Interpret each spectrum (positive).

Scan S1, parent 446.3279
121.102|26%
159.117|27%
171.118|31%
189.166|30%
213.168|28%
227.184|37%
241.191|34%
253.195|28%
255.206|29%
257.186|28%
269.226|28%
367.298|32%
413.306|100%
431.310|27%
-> Peaks explained: 367.298 C26H39O+, 253.195 C19H25+, 171.118 C13H15+. Best ion formula, uncertain: C27H44NO4+. Some main peaks are unassigned, so the spectrum may be mixed. RT = 7.5 min

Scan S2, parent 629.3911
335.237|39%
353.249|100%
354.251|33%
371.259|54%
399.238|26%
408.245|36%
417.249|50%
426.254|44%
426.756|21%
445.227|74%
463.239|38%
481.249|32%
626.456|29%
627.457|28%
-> Ion formula C33H57O11+; adduct and structure open. This scan alone may not settle the call. Some main peaks are unassigned, so the spectrum may be mixed. RT = 6.6 min

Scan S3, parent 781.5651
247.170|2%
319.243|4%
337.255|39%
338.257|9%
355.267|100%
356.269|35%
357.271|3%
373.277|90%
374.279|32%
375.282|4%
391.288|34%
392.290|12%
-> Ion formula C48H77O8+; adduct and structure open. Some main peaks are unassigned, so the spectrum may be mixed. RT = 7.7 min

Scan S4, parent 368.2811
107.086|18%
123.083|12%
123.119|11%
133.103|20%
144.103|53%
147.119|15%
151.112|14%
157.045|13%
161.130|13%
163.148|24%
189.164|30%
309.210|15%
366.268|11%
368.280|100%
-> Best ion formula, uncertain: C21H38NO4+. RT = 7.6 min

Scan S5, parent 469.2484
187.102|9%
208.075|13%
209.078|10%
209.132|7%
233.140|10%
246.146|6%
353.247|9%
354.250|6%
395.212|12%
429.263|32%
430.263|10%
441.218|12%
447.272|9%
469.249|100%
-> Losses from the precursor: C2H4 to 441.218. Formula: undetermined. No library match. RT = 6.8 min

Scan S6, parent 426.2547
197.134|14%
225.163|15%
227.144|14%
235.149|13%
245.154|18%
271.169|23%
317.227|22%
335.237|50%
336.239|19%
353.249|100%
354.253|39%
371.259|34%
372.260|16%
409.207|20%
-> Formula: undetermined. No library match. RT = 6.6 min

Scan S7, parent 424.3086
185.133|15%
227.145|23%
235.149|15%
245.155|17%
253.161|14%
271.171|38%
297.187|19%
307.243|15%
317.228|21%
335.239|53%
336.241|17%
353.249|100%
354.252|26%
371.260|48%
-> Tentatively 7-Ketodeoxycholic acid, CC(CCC(=O)O)C1CCC2C3C(=O)CC4CC(O)CCC4(C)C3CC(O)C12C (C24H38O5, [M+NH4]+). (p = 0.65). RT = 6.8 min.
Ranked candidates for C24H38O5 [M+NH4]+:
  7-Ketodeoxycholic acid, CC(CCC(=O)O)C1CCC2C3C(=O)CC4CC(O)CCC4(C)C3CC(O)C12C (65%)
  not listed (35%)

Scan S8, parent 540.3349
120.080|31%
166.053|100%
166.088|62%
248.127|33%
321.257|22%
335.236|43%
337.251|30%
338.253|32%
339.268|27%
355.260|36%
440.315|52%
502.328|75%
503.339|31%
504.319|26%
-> Best ion formula, uncertain: C29H50NO6S+. (p = 0.53). RT = 6.8 min

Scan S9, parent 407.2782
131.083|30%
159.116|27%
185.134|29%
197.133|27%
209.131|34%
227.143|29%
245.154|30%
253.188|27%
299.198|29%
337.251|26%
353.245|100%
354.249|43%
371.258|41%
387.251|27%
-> Losses from the precursor: 2 H2O to 371.258, 3 H2O to 353.245. C24H39O5+; most likely C24H38O5 as [M+H]+. No structure assigned. RT = 6.5 min

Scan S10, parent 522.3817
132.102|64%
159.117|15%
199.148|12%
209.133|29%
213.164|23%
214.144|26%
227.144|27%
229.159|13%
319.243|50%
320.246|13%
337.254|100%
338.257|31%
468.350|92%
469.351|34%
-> Losses from the precursor: 3 H2O to 468.350. Ion formula C30H52NO6+; adduct and structure open. Class: Steroids and steroid derivatives. (p = 1.00). RT = 7.6 min

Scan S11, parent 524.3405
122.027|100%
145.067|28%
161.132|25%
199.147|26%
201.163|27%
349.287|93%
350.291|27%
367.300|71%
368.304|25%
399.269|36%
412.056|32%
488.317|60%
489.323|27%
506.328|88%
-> Losses from the precursor: H2O to 506.328, 2 H2O to 488.317. C29H50NO5S+; most likely C29H49NO5S as [M+H]+. No structure assigned. Class: Steroids and steroid derivatives. (p = 0.80). RT = 7.0 min

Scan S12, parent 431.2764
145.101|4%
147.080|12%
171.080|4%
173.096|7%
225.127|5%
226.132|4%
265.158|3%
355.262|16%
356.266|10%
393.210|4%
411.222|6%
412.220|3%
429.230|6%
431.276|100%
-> Ion formula C24H40NaO5+; adduct and structure open. This scan alone may not settle the call. (p = 0.96). RT = 7.1 min

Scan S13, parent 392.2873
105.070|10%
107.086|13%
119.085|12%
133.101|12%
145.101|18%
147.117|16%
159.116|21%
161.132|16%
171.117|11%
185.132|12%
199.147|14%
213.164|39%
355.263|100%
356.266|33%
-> Fragments with one fitting formula: 161.132 C12H17+, 147.117 C11H15+, 145.101 C11H13+. Formula: undetermined. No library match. RT = 7.3 min

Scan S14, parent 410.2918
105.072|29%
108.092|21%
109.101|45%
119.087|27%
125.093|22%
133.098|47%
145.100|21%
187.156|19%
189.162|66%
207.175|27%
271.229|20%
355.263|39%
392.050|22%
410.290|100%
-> Best ion formula, uncertain: C23H40NO5+. This scan alone may not settle the call. (p = 0.79). RT = 7.4 min

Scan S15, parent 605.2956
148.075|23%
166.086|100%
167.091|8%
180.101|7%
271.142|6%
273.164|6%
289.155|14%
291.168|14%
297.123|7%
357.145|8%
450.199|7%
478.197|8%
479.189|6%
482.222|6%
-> C33H41N4O7+; most likely C33H40N4O7 as [M+H]+. No structure assigned. Class: Tetrapyrroles and derivatives. (p = 0.83). RT = 6.4 min

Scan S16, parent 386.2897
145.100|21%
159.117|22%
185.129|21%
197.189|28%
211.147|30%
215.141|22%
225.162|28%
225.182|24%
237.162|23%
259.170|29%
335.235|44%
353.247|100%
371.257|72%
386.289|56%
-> Fragments with one fitting formula: 159.117 C12H15+. Formula: undetermined. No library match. RT = 7.0 min

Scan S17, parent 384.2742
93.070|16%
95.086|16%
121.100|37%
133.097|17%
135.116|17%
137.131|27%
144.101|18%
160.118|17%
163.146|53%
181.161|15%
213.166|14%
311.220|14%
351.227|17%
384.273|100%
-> Peaks explained: 137.131 C10H17+, 121.100 C9H13+. Best ion formula, uncertain: C21H38NO5+. RT = 6.8 min

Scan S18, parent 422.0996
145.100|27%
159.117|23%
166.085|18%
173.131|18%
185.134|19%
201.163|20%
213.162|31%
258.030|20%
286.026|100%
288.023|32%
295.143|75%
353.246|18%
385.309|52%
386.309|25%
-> Main product ions: 286.026 C15H9ClNO3+, 258.030 C14H9ClNO2+, 185.134 C14H17+, 173.131 C13H17+, 159.117 C12H15+, 145.100 C11H13+. [M+H]+ of C20H20ClNO7, probably O-Des[2-aminoethyl]-O-carboxymethyl dehydroamlodipine, CCOC(=O)c1c(COCC(=O)O)nc(C)c(C(=O)OC)c1-c1ccccc1Cl. RT = 6.9 min

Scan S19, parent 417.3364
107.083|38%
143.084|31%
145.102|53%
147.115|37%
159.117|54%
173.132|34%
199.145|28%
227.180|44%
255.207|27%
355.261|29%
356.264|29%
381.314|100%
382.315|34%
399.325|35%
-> Losses from the precursor: H2O to 399.325, 2 H2O to 381.314. Main product ions: 399.325 C27H43O2+, 381.314 C27H41O+, 227.180 C17H23+, 173.132 C13H17+, 159.117 C12H15+, 145.102 C11H13+. Ion formula C27H45O3+; adduct and structure open. Some main peaks are unassigned, so the spectrum may be mixed. RT = 7.3 min

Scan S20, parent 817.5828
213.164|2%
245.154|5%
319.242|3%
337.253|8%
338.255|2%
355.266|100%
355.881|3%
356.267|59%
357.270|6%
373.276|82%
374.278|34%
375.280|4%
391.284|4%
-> Ion formula C48H81O10+; adduct and structure open. (p = 1.00). RT = 7.1 min

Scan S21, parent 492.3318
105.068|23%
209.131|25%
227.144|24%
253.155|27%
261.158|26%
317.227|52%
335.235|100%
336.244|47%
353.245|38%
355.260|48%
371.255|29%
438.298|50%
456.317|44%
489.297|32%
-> Losses from the precursor: 3 H2O to 438.298. Assigned ions: 438.298 C28H40NO3+, 371.255 C24H35O3+, 355.260 C24H35O2+. Best ion formula, uncertain: C28H46NO6+. RT = 6.4 min

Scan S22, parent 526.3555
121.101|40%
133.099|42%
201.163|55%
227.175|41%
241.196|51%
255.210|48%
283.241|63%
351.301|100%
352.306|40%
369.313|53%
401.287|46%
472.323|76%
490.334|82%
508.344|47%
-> Losses from the precursor: H2O to 508.344, 2 H2O to 490.334, 3 H2O to 472.323. Fragments: 490.334 C29H48NO3S+, 472.323 C29H46NO2S+, 369.313 C26H41O+, 283.241 C21H31+, 241.196 C18H25+, 201.163 C15H21+. C29H52NO5S+; most likely C29H51NO5S as [M+H]+. No structure assigned. (p = 0.95). RT = 6.9 min

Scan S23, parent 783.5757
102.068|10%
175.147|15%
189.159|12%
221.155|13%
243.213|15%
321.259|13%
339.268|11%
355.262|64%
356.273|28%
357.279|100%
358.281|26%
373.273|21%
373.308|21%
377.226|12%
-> Tentatively CC(CCC(=O)O)C1CCC2C3C(O)CC4CC(OC(=O)CCC(C)C5CCC6C7C(O)CC8CC(O)CCC8(C)C7CC(O)C56C)CCC4(C)C3CCC12C or a related isomer (C48H78O8, [M+H]+). This scan alone may not settle the call. (p = 0.51). RT = 7.3 min.
Ranked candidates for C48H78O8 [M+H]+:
  CC(CCC(=O)O)C1CCC2C3C(O)CC4CC(OC(=O)CCC(C)C5CCC6C7C(O)CC8CC(O)CCC8(C)C7CC(O)C56C)CCC4(C)C3CCC12C (27%)
  CC(CCC(=O)OC1CCC2(C)C(C1)CC(O)C1C2CC(O)C2(C)C(C(C)CCC(=O)O)CCC12)C1CCC2C3CCC4CC(O)CCC4(C)C3CC(O)C12C (7%)
  CC(CCC(=O)OC1CCC2(C)C(C1)CC(O)C1C2CC(O)C2(C)C(C(C)CCC(=O)O)CCC12)C1CCC2C3C(O)CC4CC(O)CCC4(C)C3CCC12C (5%)
  not listed (61%)

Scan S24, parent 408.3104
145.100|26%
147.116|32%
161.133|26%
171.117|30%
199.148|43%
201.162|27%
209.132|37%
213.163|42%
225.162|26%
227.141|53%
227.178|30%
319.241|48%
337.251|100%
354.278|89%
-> Losses from the precursor: 3 H2O to 354.278. Tentatively CC(CCC(N)=O)C1CCC2C3C(O)CC4CC(O)CCC4(C)C3CC(O)C12C or a related isomer (C24H41NO4, [M+H]+). Class: Steroids and steroid derivatives. (p = 0.52). RT = 6.4 min.
Ranked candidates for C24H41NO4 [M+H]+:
  CC(CCC(N)=O)C1CCC2C3C(O)CC4CC(O)CCC4(C)C3CC(O)C12C (42%)
  CC(CCC(=O)O)C1CCC2C3C(O)CC4CC(N)CCC4(C)C3CC(O)C12C (5%)
  not listed (53%)

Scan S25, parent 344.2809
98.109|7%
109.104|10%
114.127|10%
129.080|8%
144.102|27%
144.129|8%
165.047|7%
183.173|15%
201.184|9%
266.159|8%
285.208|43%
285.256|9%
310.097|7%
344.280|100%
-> Losses from the precursor: C3H9N to 285.208. Best ion formula, uncertain: C19H38NO4+. RT = 7.6 min

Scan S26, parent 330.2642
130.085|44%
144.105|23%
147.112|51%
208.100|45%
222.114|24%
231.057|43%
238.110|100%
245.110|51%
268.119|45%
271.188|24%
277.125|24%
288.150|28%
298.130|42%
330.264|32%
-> Losses from the precursor: C3H9N to 271.188. Best ion formula, uncertain: C18H36NO4+. Some main peaks are unassigned, so the spectrum may be mixed. RT = 6.9 min

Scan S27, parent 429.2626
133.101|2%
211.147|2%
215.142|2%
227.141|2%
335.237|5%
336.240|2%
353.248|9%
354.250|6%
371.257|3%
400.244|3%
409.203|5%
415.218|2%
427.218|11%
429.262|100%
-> Ion formula C24H38NaO5+; adduct and structure open. (p = 1.00). RT = 6.6 min

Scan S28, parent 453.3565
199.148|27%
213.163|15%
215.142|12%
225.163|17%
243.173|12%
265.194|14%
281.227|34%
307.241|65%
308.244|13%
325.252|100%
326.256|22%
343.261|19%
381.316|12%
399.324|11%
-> Losses from the precursor: 3 H2O to 399.324. Ion formula C27H49O5+; adduct and structure open. Some main peaks are unassigned, so the spectrum may be mixed. RT = 7.3 min

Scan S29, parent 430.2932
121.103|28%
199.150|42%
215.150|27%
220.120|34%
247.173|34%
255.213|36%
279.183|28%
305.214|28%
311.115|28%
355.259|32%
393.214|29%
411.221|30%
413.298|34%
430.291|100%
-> Losses from the precursor: C2H5NO2 to 355.259. Ion formula C26H40NO4+; adduct and structure open. This scan alone may not settle the call. Some main peaks are unassigned, so the spectrum may be mixed. RT = 6.4 min

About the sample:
Organisms in the study include: Homo sapiens, Rattus norvegicus
Acquired on: maXis
Preparation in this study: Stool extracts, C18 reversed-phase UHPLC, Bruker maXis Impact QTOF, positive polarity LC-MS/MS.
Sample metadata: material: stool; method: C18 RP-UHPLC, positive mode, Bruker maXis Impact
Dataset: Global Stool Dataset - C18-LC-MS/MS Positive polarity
